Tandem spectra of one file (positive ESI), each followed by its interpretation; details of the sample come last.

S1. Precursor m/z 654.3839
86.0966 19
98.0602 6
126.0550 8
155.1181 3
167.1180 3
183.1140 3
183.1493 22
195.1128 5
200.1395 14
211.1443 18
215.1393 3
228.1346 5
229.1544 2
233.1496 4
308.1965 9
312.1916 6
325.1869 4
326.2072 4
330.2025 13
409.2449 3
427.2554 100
Tentatively CCC(C)C(NC(=O)C(N)CC(N)=O)C(=O)N1CCCC1C(=O)N1CCCC1C(=O)NC(CC(C)C)C(=O)NC(C(=O)O)C(C)O or a related isomer (C30H51N7O9, [M+H]+). Class: Polypeptides. It comes off at 148 s.
Peaks:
- m/z 86.0966 C5H12N+
- m/z 98.0602 C5H8NO+
- m/z 126.0550 C6H8NO2+
- m/z 183.1493 C10H19N2O+
- m/z 195.1128 C10H15N2O2+
- m/z 200.1395 C9H18N3O2+
- m/z 211.1443 C11H19N2O2+
- m/z 228.1346 C10H18N3O3+
- m/z 233.1496 C10H21N2O4+
- m/z 308.1965 C16H26N3O3+
- m/z 312.1916 C15H26N3O4+
- m/z 427.2554 C20H35N4O6+
Possible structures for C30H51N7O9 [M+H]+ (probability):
- CCC(C)C(NC(=O)C(N)CC(N)=O)C(=O)N1CCCC1C(=O)N1CCCC1C(=O)NC(CC(C)C)C(=O)NC(C(=O)O)C(C)O (0.51)
- CC(C)CC(NC(=O)C1CCCN1C(=O)C1CCCN1C(=O)C(CC(C)C)NC(=O)C(N)CC(N)=O)C(=O)NC(C(=O)O)C(C)O (0.06)
- CCC(C)C(NC(=O)C1CCCN1C(=O)C1CCCN1C(=O)C(NC(=O)C(N)CC(N)=O)C(C)CC)C(=O)NC(C(=O)O)C(C)O (in silico) (0.03)
- none of these (0.40)

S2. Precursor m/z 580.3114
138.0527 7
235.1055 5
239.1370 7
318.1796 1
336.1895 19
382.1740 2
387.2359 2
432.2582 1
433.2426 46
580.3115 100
Likely CC(C)C(N)C(=O)NC(C(=O)N1CCCC1C(=O)N1CCCC1C(=O)NC(Cc1ccccc1)C(=O)O)C(C)C or a close isomer (C29H43N5O6, [M+Na]+). Class: Polypeptides. It comes off at 164 s.
Peaks:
- m/z 138.0527 C5H9NNaO2+
- m/z 235.1055 C10H16N2NaO3+
- m/z 239.1370 C10H20N2NaO3+
- m/z 580.3115 C29H43N5NaO6+ precursor
Possible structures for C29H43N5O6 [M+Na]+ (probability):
- CC(C)C(N)C(=O)NC(C(=O)N1CCCC1C(=O)N1CCCC1C(=O)NC(Cc1ccccc1)C(=O)O)C(C)C (0.78)
- none of these (0.22)

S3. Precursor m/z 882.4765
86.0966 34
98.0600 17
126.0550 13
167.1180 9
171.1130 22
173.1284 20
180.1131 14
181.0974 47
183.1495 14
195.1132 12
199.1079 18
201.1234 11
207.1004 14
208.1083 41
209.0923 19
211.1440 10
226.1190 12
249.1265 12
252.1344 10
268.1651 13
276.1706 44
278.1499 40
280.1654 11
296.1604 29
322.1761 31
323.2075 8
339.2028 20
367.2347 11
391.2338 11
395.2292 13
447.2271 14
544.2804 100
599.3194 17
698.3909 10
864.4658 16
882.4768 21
Mass differences fit H2O to 864.4658. By mass alone: 86.0966 C5H12N+. It comes off at 154 s.

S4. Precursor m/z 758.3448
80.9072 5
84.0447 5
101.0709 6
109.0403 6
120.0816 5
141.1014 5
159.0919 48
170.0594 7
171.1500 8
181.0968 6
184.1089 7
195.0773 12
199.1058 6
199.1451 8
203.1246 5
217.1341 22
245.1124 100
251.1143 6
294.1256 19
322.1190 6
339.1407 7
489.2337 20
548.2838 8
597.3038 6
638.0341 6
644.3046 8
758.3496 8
Likely formula C34H47N9O11 ([M+H]+, ion C34H48N9O11+). Class: Polypeptides. A better scan would help confirm this. It comes off at 151 s.
Peaks:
- m/z 84.0447 C4H6NO+
- m/z 101.0709 C4H9N2O+
- m/z 109.0403 C5H5N2O+
- m/z 120.0816 C8H10N+
- m/z 159.0919 C10H11N2+
- m/z 170.0594 C11H8NO+
- m/z 171.1500 C9H19N2O+
- m/z 181.0968 C9H13N2O2+
- m/z 184.1089 C8H14N3O2+
- m/z 195.0773 C9H11N2O3+
- m/z 199.1451 C10H19N2O2+
- m/z 203.1246 C6H15N6O2+
- m/z 217.1341 C13H17N2O+
- m/z 251.1143 C11H15N4O3+
- m/z 644.3046 C30H42N7O9+
- m/z 758.3496 C34H48N9O11+ precursor
Possible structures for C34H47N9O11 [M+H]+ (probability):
- CC(C)C(NC(=O)C(CCC(N)=O)NC(=O)C(CC(=O)O)NC(=O)C(Cc1c[nH]c2ccccc12)NC(=O)C1CCCN1C(=O)C(N)CC(N)=O)C(=O)O (in silico) (0.18)
- none of these (0.82)

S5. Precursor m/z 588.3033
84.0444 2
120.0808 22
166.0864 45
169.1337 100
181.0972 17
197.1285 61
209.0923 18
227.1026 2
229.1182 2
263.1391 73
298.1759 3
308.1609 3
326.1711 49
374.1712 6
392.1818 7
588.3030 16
Likely CC(C)C(NC(=O)C1CCCN1)C(=O)NC(CCC(=O)O)C(=O)N1CCCC1C(=O)NC(Cc1ccccc1)C(=O)O or a close isomer (C29H41N5O8, [M+H]+). Class: Polypeptides. It comes off at 147 s.
Peaks:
- m/z 120.0808 C8H10N+
- m/z 166.0864 C9H12NO2+
- m/z 169.1337 C9H17N2O+
- m/z 181.0972 C9H13N2O2+
- m/z 197.1285 C10H17N2O2+
- m/z 209.0923 C10H13N2O3+
- m/z 263.1391 C14H19N2O3+
- m/z 326.1711 C15H24N3O5+
- m/z 374.1712 C19H24N3O5+
- m/z 392.1818 C19H26N3O6+
- m/z 588.3030 C29H42N5O8+ precursor
Possible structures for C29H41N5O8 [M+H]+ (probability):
- CC(C)C(NC(=O)C1CCCN1)C(=O)NC(CCC(=O)O)C(=O)N1CCCC1C(=O)NC(Cc1ccccc1)C(=O)O (0.80)
- none of these (0.20)

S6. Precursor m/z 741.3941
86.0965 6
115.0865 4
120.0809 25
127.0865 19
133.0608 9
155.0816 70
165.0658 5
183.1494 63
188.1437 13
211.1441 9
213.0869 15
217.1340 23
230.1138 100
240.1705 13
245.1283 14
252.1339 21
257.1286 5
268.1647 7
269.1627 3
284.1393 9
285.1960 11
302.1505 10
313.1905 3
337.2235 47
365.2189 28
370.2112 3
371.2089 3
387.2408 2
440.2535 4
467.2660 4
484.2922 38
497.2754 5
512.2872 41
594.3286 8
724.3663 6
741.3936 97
Likely formula C36H52N8O9 ([M+H]+, ion C36H53N8O9+). It comes off at 159 s.
Peaks:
- m/z 86.0965 C5H12N+
- m/z 115.0865 C5H11N2O+
- m/z 120.0809 C8H10N+
- m/z 127.0865 C6H11N2O+
- m/z 133.0608 C4H9N2O3+
- m/z 155.0816 C7H11N2O2+
- m/z 165.0658 C8H9N2O2+
- m/z 183.1494 C10H19N2O+
- m/z 188.1437 C13H18N+
- m/z 211.1441 C11H19N2O2+
- m/z 213.0869 C9H13N2O4+
- m/z 217.1340 C13H17N2O+
- m/z 240.1705 C12H22N3O2+
- m/z 245.1283 C14H17N2O2+
- m/z 252.1339 C12H18N3O3+
- m/z 257.1286 C15H17N2O2+
- m/z 284.1393 C16H18N3O2+
- m/z 285.1960 C18H25N2O+
- m/z 302.1505 C16H20N3O3+
- m/z 724.3663 C36H50N7O9+
- m/z 741.3936 C36H53N8O9+ precursor
Possible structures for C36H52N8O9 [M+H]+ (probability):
- CCC(C)C(NC(=O)C1CCCN1C(=O)CNC(=O)C1CCCN1C(=O)C(N)Cc1ccccc1)C(=O)N1CCCC1C(=O)NC(CC(N)=O)C(=O)O (0.47)
- none of these (0.53)

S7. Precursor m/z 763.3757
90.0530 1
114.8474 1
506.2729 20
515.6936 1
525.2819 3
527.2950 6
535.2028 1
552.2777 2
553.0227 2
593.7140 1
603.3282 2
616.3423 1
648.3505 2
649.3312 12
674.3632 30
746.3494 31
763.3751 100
Likely formula C36H52N8O9 ([M+Na]+, ion C36H52N8NaO9+). It comes off at 158 s.
Peaks:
- m/z 616.3423 C28H47N7NaO7+
- m/z 746.3494 C36H49N7NaO9+
- m/z 763.3751 C36H52N8NaO9+ precursor
Possible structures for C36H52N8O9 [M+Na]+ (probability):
- CCC(C)C(NC(=O)C1CCCN1C(=O)CNC(=O)C1CCCN1C(=O)C(N)Cc1ccccc1)C(=O)N1CCCC1C(=O)NC(CC(N)=O)C(=O)O (0.30)
- none of these (0.70)

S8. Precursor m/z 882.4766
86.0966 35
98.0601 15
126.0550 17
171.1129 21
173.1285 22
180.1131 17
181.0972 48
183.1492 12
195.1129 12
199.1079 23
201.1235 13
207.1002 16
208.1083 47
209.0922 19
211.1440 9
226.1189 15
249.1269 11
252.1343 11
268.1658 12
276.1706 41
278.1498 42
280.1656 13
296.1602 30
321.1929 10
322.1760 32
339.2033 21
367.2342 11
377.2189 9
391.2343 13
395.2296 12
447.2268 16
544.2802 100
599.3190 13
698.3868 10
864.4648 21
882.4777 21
Mass differences fit H2O to 864.4648. By mass alone: 86.0966 C5H12N+. It comes off at 148 s.

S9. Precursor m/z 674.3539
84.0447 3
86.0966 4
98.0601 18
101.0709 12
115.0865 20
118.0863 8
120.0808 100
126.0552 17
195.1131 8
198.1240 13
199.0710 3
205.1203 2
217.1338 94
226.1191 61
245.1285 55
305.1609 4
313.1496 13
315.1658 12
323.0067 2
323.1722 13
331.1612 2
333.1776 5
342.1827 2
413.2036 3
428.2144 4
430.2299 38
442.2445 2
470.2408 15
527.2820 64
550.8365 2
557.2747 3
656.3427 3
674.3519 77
Likely CC(C)C(NC(=O)C(CO)NC(=O)C(CCC(N)=O)NC(=O)C1CCCN1C(=O)C1CCCN1C(=O)C(N)Cc1ccccc1)C(=O)O or a close isomer (C32H47N7O9, [M+H]+). Class: Polypeptides. It comes off at 155 s.
Peaks:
- m/z 98.0601 C5H8NO+
- m/z 101.0709 C4H9N2O+
- m/z 115.0865 C5H11N2O+
- m/z 118.0863 C5H12NO2+
- m/z 120.0808 C8H10N+
- m/z 126.0552 C6H8NO2+
- m/z 195.1131 C10H15N2O2+
- m/z 198.1240 C9H16N3O2+
- m/z 217.1338 C13H17N2O+
- m/z 226.1191 C10H16N3O3+
- m/z 245.1285 C14H17N2O2+
- m/z 333.1776 C13H25N4O6+
- m/z 430.2299 C18H32N5O7+
- m/z 527.2820 C23H39N6O8+
- m/z 674.3519 C32H48N7O9+ precursor
Possible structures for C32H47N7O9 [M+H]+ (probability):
- CC(C)C(NC(=O)C(CO)NC(=O)C(CCC(N)=O)NC(=O)C1CCCN1C(=O)C1CCCN1C(=O)C(N)Cc1ccccc1)C(=O)O (0.75)
- none of these (0.25)

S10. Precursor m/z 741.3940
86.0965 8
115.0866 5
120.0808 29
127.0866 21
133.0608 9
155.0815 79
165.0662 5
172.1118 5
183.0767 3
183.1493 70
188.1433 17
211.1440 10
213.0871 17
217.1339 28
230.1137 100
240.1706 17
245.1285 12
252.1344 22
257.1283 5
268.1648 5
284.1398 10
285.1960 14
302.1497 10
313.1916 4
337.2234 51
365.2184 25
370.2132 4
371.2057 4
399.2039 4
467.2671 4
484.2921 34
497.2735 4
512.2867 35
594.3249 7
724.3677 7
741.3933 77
Likely formula C36H52N8O9 ([M+H]+, ion C36H53N8O9+). It comes off at 153 s.
Peaks:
- m/z 86.0965 C5H12N+
- m/z 115.0866 C5H11N2O+
- m/z 120.0808 C8H10N+
- m/z 127.0866 C6H11N2O+
- m/z 133.0608 C4H9N2O3+
- m/z 155.0815 C7H11N2O2+
- m/z 165.0662 C8H9N2O2+
- m/z 172.1118 C12H14N+
- m/z 183.1493 C10H19N2O+
- m/z 188.1433 C13H18N+
- m/z 211.1440 C11H19N2O2+
- m/z 213.0871 C9H13N2O4+
- m/z 217.1339 C13H17N2O+
- m/z 230.1137 C9H16N3O4+
- m/z 240.1706 C12H22N3O2+
- m/z 245.1285 C14H17N2O2+
- m/z 252.1344 C12H18N3O3+
- m/z 257.1283 C15H17N2O2+
- m/z 284.1398 C16H18N3O2+
- m/z 285.1960 C18H25N2O+
- m/z 302.1497 C16H20N3O3+
- m/z 370.2132 C21H28N3O3+
- m/z 594.3249 C27H44N7O8+
- m/z 724.3677 C36H50N7O9+
- m/z 741.3933 C36H53N8O9+ precursor
Possible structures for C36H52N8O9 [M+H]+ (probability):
- CCC(C)C(NC(=O)C1CCCN1C(=O)CNC(=O)C1CCCN1C(=O)C(N)Cc1ccccc1)C(=O)N1CCCC1C(=O)NC(CC(N)=O)C(=O)O (0.47)
- none of these (0.53)

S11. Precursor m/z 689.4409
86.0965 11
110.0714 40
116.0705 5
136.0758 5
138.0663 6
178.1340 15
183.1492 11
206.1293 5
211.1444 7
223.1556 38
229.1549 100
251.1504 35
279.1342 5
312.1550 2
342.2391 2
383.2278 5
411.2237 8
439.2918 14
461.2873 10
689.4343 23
Tentatively CC(C)CC(NC(=O)C1CCCN1C(=O)C(CC(C)C)NC(=O)C1CCCN1C(=O)C(CC(C)C)NC(=O)C(N)Cc1cnc[nH]1)C(=O)O or a related isomer (C34H56N8O7, [M+H]+). It comes off at 164 s.
Peaks:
- m/z 86.0965 C5H12N+
- m/z 110.0714 C5H8N3+
- m/z 116.0705 C5H10NO2+
- m/z 136.0758 C8H10NO+
- m/z 138.0663 C6H8N3O+
- m/z 178.1340 C10H16N3+
- m/z 183.1492 C10H19N2O+
- m/z 206.1293 C11H16N3O+
- m/z 211.1444 C11H19N2O2+
- m/z 223.1556 C11H19N4O+
- m/z 229.1549 C11H21N2O3+
- m/z 461.2873 C23H37N6O4+
- m/z 689.4343 C34H57N8O7+ precursor
Possible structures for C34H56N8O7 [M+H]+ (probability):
- CC(C)CC(NC(=O)C1CCCN1C(=O)C(CC(C)C)NC(=O)C1CCCN1C(=O)C(CC(C)C)NC(=O)C(N)Cc1cnc[nH]1)C(=O)O (0.31)
- CC(C)CC(N)C(=O)NC(Cc1cnc[nH]1)C(=O)NC(CC(C)C)C(=O)N1CCCC1C(=O)NC(CC(C)C)C(=O)N1CCCC1C(=O)O (0.04)
- none of these (0.65)

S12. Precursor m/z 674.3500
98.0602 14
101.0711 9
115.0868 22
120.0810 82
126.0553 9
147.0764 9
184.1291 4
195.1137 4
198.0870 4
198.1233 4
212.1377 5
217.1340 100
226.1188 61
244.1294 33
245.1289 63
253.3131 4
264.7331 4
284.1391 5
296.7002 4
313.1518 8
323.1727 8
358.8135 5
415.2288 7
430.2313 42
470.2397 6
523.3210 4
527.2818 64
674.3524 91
Likely CC(C)C(NC(=O)C(CO)NC(=O)C(CCC(N)=O)NC(=O)C1CCCN1C(=O)C1CCCN1C(=O)C(N)Cc1ccccc1)C(=O)O or a close isomer (C32H47N7O9, [M+H]+). Class: Polypeptides. It comes off at 160 s.
Peaks:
- m/z 98.0602 C5H8NO+
- m/z 101.0711 C4H9N2O+
- m/z 115.0868 C5H11N2O+
- m/z 120.0810 C8H10N+
- m/z 126.0553 C6H8NO2+
- m/z 147.0764 C5H11N2O3+
- m/z 195.1137 C10H15N2O2+
- m/z 198.0870 C8H12N3O3+
- m/z 198.1233 C9H16N3O2+
- m/z 217.1340 C13H17N2O+
- m/z 226.1188 C10H16N3O3+
- m/z 244.1294 C10H18N3O4+
- m/z 245.1289 C14H17N2O2+
- m/z 284.1391 C16H18N3O2+
- m/z 313.1518 C13H21N4O5+
- m/z 323.1727 C15H23N4O4+
- m/z 430.2313 C18H32N5O7+
- m/z 527.2818 C23H39N6O8+
- m/z 674.3524 C32H48N7O9+ precursor
Possible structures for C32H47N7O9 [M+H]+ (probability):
- CC(C)C(NC(=O)C(CO)NC(=O)C(CCC(N)=O)NC(=O)C1CCCN1C(=O)C1CCCN1C(=O)C(N)Cc1ccccc1)C(=O)O (0.73)
- none of these (0.27)

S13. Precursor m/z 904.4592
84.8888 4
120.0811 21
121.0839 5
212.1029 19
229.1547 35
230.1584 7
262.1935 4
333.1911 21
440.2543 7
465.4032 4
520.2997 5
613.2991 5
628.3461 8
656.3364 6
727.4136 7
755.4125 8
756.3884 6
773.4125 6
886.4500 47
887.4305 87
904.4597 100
Best ion formula, uncertain: C42H66N9O11S+. A better scan would help confirm this. It comes off at 164 s.
Peaks:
- m/z 120.0811 C8H10N+
- m/z 229.1547 C11H21N2O3+
- m/z 886.4500 C42H64N9O10S+
- m/z 887.4305 C42H63N8O11S+
- m/z 904.4597 C42H66N9O11S+ precursor

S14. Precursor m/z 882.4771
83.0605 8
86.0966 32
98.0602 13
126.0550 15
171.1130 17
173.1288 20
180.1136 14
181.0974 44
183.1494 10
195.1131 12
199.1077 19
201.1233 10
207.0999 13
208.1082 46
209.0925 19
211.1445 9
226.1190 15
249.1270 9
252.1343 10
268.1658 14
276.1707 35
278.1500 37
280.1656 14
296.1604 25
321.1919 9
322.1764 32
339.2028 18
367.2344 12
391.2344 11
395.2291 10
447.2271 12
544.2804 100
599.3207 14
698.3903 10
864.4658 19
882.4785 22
Mass differences fit H2O to 864.4658. By mass alone: 86.0966 C5H12N+, 83.0605 C4H7N2+. It comes off at 165 s.

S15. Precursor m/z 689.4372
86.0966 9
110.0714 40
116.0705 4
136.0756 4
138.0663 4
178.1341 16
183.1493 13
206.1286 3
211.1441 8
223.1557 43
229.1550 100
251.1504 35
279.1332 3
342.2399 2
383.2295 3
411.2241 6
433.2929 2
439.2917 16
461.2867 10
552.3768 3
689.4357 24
Tentatively CC(C)CC(NC(=O)C1CCCN1C(=O)C(CC(C)C)NC(=O)C1CCCN1C(=O)C(CC(C)C)NC(=O)C(N)Cc1cnc[nH]1)C(=O)O or a related isomer (C34H56N8O7, [M+H]+). It comes off at 163 s.
Peaks:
- m/z 86.0966 C5H12N+
- m/z 110.0714 C5H8N3+
- m/z 136.0756 C8H10NO+
- m/z 178.1341 C10H16N3+
- m/z 183.1493 C10H19N2O+
- m/z 211.1441 C11H19N2O2+
- m/z 223.1557 C11H19N4O+
- m/z 229.1550 C11H21N2O3+
- m/z 461.2867 C23H37N6O4+
- m/z 689.4357 C34H57N8O7+ precursor
Possible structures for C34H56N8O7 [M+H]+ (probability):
- CC(C)CC(NC(=O)C1CCCN1C(=O)C(CC(C)C)NC(=O)C1CCCN1C(=O)C(CC(C)C)NC(=O)C(N)Cc1cnc[nH]1)C(=O)O (0.31)
- CC(C)CC(N)C(=O)NC(Cc1cnc[nH]1)C(=O)NC(CC(C)C)C(=O)N1CCCC1C(=O)NC(CC(C)C)C(=O)N1CCCC1C(=O)O (0.04)
- none of these (0.65)

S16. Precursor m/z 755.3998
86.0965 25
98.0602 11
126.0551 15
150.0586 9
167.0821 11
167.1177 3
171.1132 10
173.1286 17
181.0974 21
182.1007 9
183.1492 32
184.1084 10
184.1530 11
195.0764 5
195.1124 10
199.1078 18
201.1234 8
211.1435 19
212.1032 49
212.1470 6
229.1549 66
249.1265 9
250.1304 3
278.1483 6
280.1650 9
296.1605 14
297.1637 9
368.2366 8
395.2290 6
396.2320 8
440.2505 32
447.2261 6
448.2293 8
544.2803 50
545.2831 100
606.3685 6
Likely formula C33H54N8O12 ([M+H]+, ion C33H55N8O12+). A better scan would help confirm this. It comes off at 149 s.
Peaks:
- m/z 86.0965 C5H12N+
- m/z 98.0602 C5H8NO+
- m/z 126.0551 C6H8NO2+
- m/z 167.0821 C8H11N2O2+
- m/z 171.1132 C8H15N2O2+
- m/z 173.1286 C8H17N2O2+
- m/z 181.0974 C9H13N2O2+
- m/z 183.1492 C10H19N2O+
- m/z 184.1084 C8H14N3O2+
- m/z 195.0764 C9H11N2O3+
- m/z 195.1124 C10H15N2O2+
- m/z 199.1078 C9H15N2O3+
- m/z 201.1234 C9H17N2O3+
- m/z 211.1435 C11H19N2O2+
- m/z 212.1032 C9H14N3O3+
- m/z 229.1549 C11H21N2O3+
- m/z 280.1650 C14H22N3O3+
- m/z 368.2366 C27H30N+
- m/z 396.2320 C28H30NO+

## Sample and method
The study covers: Pseudomonas, Bacillus
Instrument: Q Exactive
Time: 48 hours
Dataset: Pseud Bac timecourse
Repository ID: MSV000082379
